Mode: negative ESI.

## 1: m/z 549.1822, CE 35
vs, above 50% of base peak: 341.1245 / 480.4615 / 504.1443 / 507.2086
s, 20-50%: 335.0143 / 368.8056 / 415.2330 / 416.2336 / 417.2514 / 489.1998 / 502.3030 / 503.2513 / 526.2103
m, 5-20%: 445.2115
Ion formula probably C23H33O15-. Some main peaks are unassigned, so the spectrum may be mixed. RT = 2462 s

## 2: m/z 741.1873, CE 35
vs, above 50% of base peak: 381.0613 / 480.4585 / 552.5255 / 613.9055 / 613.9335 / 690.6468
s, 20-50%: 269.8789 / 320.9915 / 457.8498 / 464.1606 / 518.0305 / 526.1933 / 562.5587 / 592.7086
Ion formula probably C32H37O20-. Some main peaks are unassigned, so the spectrum may be mixed. RT = 2644 s

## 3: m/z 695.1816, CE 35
vs, above 50% of base peak: 269.0455 [C15H9O5-]
m, 5-20%: 270.0488 / 443.0981 [C22H19O10-] / 545.1299 [C26H25O13-] / 563.1406 [C26H27O14-]
w, below 5%: 311.0559 [C17H11O6-]
Likely formula C31H36O18 ([M-H]-, ion C31H35O18-). RT = 2647 s

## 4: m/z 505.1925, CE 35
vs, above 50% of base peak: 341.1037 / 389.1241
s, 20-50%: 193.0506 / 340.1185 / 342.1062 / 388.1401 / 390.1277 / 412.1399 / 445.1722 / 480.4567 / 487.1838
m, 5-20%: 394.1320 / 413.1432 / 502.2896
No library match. No formula scored well. Precursor loses H2O to 487.1838, C2H4O2 to 445.1722. RT = 2487 s

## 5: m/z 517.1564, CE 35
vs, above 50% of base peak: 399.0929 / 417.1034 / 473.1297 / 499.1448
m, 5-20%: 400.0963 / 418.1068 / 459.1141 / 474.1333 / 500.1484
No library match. Tentative formulas, best first: C26H31O7P2-, score 0.34. Precursor loses H2O to 499.1448. RT = 2536 s

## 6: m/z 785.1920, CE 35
vs, above 50% of base peak: 623.1396 [C31H27O14-]
m, 5-20%: 442.0300 / 480.4713 / 581.5840
w, below 5%: 381.0604 [C20H13O8-] / 552.5151
Likely formula C37H38O19 ([M-H]-, ion C37H37O19-). RT = 2701 s

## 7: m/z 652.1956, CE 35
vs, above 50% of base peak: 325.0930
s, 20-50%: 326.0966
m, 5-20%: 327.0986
Ion formula probably C30H35O16-. What was isolated is the M+1 isotope of that ion. RT = 2563 s

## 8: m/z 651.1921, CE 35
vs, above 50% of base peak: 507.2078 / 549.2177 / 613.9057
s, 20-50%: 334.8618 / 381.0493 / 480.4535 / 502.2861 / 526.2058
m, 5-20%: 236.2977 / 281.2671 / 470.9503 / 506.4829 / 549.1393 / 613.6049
Ion formula probably C30H35O16-. A better scan would help confirm this. Some main peaks are unassigned, so the spectrum may be mixed. RT = 2559 s

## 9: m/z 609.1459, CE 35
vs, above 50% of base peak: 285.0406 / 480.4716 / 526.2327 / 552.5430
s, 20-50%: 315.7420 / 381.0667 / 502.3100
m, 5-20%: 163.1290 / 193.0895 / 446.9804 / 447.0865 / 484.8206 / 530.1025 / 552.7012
The ion is C27H29O16-. Some main peaks are unassigned, so the spectrum may be mixed. RT = 2552 s

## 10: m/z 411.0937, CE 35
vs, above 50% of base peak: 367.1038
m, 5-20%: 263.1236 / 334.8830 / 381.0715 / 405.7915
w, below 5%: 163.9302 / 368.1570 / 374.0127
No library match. Tentative formulas, best first: C20H16FN4O3S-, score 0.62; C22H20ClN2O2S-, score 0.30. The first would be C20H17FN4O3S as [M-H]-. Precursor loses CO2 to 367.1038. RT = 2595 s

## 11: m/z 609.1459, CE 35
vs, above 50% of base peak: 271.0617 [C15H11O5-] / 315.0514 [C16H11O7-]
m, 5-20%: 300.0277 [C15H8O7-•] / 357.0612 [C18H13O8-] / 381.0557 / 433.1160 [C21H21O10-] / 442.0284 / 480.4611 / 489.1062 / 502.3011 / 526.2200 / 552.5317
w, below 5%: 412.3632 / 594.1226
Likely formula C27H30O16 ([M-H]-, ion C27H29O16-). RT = 2624 s

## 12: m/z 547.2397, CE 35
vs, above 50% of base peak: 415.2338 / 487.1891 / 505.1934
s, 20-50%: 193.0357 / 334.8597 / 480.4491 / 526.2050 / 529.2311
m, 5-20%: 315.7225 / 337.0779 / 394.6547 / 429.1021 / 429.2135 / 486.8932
Ion formula probably C25H39O13-. RT = 2505 s

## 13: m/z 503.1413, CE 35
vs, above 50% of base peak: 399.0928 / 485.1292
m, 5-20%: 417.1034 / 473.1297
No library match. Tentative formulas, best first: C21H27O14-, score 0.89. The first would be C21H28O14 as [M-H]-. Assuming C21H27O14-: assigned ions: 485.1292 C21H25O13-, 473.1297 C20H25O13-, 417.1034 C17H21O12-, 399.0928 C17H19O11-. Precursor loses CH2O to 473.1297. RT = 2437 s

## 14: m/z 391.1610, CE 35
vs, above 50% of base peak: 345.1552 [C16H25O8-]
s, 20-50%: 373.1865
Ion formula probably C17H27O10-. RT = 2525 s

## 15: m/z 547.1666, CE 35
vs, above 50% of base peak: 501.1615 [C22H29O13-]
m, 5-20%: 334.8728 / 381.0616 / 501.2353 / 502.3103
Ion formula probably C23H31O15-. RT = 2743 s

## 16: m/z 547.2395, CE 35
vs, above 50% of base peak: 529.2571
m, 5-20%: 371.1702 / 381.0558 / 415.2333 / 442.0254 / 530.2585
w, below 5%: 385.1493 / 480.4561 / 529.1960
Ion formula probably C25H39O13-. Some main peaks are unassigned, so the spectrum may be mixed. RT = 2676 s

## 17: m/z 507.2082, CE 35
vs, above 50% of base peak: 461.2028 [C21H33O11-]
Ion formula probably C22H35O13-. RT = 2592 s

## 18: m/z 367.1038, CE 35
vs, above 50% of base peak: 119.0502 [C8H7O-] / 163.0401 [C9H7O3-]
s, 20-50%: 203.0565 [C8H11O6-] / 235.0819 [C9H15O7-]
m, 5-20%: 90.9538 / 104.0452 / 104.0604 / 110.8890 / 111.0434 / 162.9390 / 198.1330 / 268.8801 / 268.9930 / 334.8665
Ion formula probably C17H19O9-. RT = 2602 s

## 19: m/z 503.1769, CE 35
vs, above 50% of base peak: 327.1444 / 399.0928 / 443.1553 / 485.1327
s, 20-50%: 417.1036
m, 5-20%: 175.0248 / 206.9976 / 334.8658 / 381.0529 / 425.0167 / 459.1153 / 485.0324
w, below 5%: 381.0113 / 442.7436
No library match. No formula scored well. Precursor loses C2H4O2 to 443.1553, C6H8O6 to 327.1444. RT = 2422 s

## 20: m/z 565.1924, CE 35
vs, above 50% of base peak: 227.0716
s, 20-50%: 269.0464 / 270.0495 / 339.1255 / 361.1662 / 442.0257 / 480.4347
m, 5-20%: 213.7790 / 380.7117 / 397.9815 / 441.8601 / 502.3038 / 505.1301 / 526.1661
Ion formula probably C27H33O13-. RT = 2672 s

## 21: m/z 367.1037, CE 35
vs, above 50% of base peak: 163.0400 [C9H7O3-]
m, 5-20%: 315.7347 / 334.8700
w, below 5%: 221.9846 / 296.7504 / 331.6783
Ion formula probably C17H19O9-. RT = 2491 s

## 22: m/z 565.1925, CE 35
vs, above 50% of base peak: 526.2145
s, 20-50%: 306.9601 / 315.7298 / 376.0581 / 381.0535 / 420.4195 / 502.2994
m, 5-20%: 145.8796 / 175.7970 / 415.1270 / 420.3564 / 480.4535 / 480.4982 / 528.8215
Ion formula probably C27H33O13-. A better scan would help confirm this. Some main peaks are unassigned, so the spectrum may be mixed. RT = 2609 s

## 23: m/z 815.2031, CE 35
vs, above 50% of base peak: 653.1523 [C32H29O15-]
m, 5-20%: 254.7855 / 269.9690 / 299.7821 / 370.6680 / 442.0357 / 480.4740 / 515.4881 / 552.5427 / 690.6783
w, below 5%: 552.6074
Likely formula C38H40O20 ([M-H]-, ion C38H39O20-). RT = 2709 s

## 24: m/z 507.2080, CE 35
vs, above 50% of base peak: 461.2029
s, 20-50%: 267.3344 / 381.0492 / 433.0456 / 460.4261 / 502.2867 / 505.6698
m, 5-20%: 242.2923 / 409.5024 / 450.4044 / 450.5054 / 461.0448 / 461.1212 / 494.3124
Ion formula probably C22H35O13-. Some main peaks are unassigned, so the spectrum may be mixed. RT = 2509 s

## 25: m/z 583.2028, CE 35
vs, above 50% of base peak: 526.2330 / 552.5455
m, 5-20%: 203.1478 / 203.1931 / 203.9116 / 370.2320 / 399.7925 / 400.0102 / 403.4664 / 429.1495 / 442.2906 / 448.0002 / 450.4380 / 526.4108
Ion formula probably C27H35O14-. Some main peaks are unassigned, so the spectrum may be mixed. RT = 2458 s

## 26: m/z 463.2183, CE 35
vs, above 50% of base peak: 149.0452 [C5H9O5-] / 191.0555 [C7H11O6-]
s, 20-50%: 331.1758 [C16H27O7-] / 425.0188
m, 5-20%: 115.0185 / 119.9839 / 133.1077 / 208.8731 / 208.8896 / 282.3292 / 371.6817 / 371.9176 / 383.6893 / 405.1359
Likely formula C21H36O11 ([M-H]-, ion C21H35O11-). RT = 2545 s.
Possible structures for C21H36O11 [M-H]- (probability): C=CC(C)(CCC=C(C)CO)OC1OC(COC2OCC(O)C(O)C2O)C(O)C(O)C1O 0.29; CC(C)(OC1OC(COC2OCC(O)(CO)C2O)C(O)C(O)C1O)C1CC=C(CO)CC1 0.08; C=CC1(C)CCC(C(C)(C)OC2OC(COC3OCC(O)(CO)C3O)C(O)C(O)C2O)O1 0.08; C=CC(C)(O)CCC=C(C)COC1OC(COC2OCC(O)C(O)C2O)C(O)C(O)C1O 0.07; CC(C)(O)C1CC=C(COC2OC(COC3OCC(O)(CO)C3O)C(O)C(O)C2O)CC1 0.03; not listed 0.45

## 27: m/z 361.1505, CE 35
vs, above 50% of base peak: 155.1078 [C9H15O2-] / 199.0976 [C10H15O4-]
m, 5-20%: 313.1078
Ion formula probably C16H25O9-. A better scan would help confirm this. RT = 2480 s

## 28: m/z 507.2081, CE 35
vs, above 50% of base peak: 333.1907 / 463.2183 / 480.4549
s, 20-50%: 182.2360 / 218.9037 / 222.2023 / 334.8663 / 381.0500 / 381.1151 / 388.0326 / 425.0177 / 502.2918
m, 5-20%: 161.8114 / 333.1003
Ion formula probably C22H35O13-. Some main peaks are unassigned, so the spectrum may be mixed. RT = 2429 s

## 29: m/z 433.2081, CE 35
vs, above 50% of base peak: 387.2028 [C19H31O8-]
m, 5-20%: 175.0020 / 334.8931 / 368.1778 / 381.0750 / 386.1914
Ion formula probably C20H33O10-. A better scan would help confirm this. RT = 2433 s

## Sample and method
Listed for the study as a whole: Petroselinum crispum, blank sample
Instrument: LTQ-FT (Thermo Fisher Scientific)
Run details: organism: Petroselinum crispum; treatment: greenhouse grown; tissue: shoot; cultivar: Paramount
Study: LC-MS analysis of parsley
